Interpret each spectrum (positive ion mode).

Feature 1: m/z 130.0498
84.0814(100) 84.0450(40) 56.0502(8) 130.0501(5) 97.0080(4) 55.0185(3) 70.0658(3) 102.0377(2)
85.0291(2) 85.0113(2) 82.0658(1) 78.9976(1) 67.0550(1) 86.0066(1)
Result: The ion is C5H8NO3+. Some main peaks are unassigned, so the spectrum may be mixed. tR 3.5 min.

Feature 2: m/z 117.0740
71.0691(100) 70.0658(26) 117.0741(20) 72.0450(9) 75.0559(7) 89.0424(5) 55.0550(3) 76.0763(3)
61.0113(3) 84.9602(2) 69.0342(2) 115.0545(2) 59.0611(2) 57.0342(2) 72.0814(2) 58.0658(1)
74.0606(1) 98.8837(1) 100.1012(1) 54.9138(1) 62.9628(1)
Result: The ion is C5H10NO2+. What was isolated is the M+1 isotope of that ion. tR 3.5 min.

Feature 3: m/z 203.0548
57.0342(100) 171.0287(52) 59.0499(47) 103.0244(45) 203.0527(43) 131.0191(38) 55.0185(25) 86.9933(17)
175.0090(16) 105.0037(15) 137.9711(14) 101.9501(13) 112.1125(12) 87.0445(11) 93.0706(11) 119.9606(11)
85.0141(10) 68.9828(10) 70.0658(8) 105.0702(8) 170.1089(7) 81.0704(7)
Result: Ion formula probably C8H11O6+. tR 3.5 min.
Fragment ions: m/z 55.0185 C3H3O+; m/z 57.0342 C3H5O+; m/z 59.0499 C3H7O+; m/z 81.0704 C6H9+; m/z 87.0445 C4H7O2+; m/z 171.0287 C7H7O5+ loss of CH4O

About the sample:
Organism: Arabidopsis thaliana
MS platform: Q Exactive
Preparation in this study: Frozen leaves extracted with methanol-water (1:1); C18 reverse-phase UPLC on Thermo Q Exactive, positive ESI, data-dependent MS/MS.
Setting: far-red enriched light
Extract: methanol-water (1:1)
Treatment: wounding
Genotype: sulfotransferase 2a mutant
Time: 1 h after wounding
Method: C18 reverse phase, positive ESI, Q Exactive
Material: leaves
Dataset: Athaliana WT mutant 0-6h positive mode
Accession: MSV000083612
